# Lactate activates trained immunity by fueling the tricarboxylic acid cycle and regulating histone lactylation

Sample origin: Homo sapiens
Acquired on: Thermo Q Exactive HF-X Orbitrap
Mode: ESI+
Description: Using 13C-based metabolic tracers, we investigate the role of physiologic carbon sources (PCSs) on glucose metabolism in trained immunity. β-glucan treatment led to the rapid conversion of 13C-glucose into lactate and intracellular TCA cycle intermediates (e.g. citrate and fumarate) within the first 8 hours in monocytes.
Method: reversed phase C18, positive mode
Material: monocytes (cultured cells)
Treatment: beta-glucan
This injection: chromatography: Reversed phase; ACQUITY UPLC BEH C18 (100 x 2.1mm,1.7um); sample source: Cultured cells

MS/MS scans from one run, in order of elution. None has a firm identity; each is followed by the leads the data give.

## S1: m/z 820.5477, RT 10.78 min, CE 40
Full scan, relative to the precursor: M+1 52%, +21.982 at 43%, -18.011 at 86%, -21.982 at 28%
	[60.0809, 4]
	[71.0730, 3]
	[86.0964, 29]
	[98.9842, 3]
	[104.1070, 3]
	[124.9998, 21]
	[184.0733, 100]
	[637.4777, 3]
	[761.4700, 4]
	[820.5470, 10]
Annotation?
Tentative composition C46H79NO9P+. Another ion of the same compound would help confirm this.
Assigned peaks: 60.0809: C3H10N+; 86.0964: C5H12N+; 820.5470: C46H79NO9P+ precursor

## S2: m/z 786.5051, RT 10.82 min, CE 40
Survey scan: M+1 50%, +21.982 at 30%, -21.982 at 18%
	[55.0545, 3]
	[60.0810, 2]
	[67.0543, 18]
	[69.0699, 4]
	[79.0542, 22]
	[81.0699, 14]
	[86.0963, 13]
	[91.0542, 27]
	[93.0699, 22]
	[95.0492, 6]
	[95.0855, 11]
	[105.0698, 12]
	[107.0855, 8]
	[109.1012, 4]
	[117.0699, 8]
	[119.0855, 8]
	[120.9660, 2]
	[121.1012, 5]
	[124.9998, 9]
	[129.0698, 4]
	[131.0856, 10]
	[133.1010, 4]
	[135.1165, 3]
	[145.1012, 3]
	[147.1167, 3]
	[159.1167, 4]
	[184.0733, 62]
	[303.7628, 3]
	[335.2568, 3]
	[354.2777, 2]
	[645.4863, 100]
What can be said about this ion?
The ion is C45H73NO8P+. Likely class: Glycerophospholipids.
Assigned peaks: 67.0543: C5H7+; 79.0542: C6H7+; 81.0699: C6H9+; 86.0963: C5H12N+; 91.0542: C7H7+; 93.0699: C7H9+; 95.0492: C6H7O+; 95.0855: C7H11+; 105.0698: C8H9+; 107.0855: C8H11+; 117.0699: C9H9+; 119.0855: C9H11+; 121.1012: C9H13+; 131.0856: C10H11+

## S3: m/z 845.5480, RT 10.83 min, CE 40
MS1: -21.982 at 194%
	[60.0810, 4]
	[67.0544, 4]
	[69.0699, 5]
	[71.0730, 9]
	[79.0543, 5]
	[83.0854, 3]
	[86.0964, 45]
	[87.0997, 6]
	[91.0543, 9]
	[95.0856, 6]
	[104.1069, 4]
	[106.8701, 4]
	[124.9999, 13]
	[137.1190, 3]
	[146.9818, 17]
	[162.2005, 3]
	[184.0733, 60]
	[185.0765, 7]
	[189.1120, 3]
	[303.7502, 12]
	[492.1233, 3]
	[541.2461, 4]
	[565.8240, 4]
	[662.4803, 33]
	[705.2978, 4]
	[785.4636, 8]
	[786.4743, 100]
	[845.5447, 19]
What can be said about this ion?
Tentative composition C46H80NNaO9P+. What was isolated is the M+1 isotope of that ion.
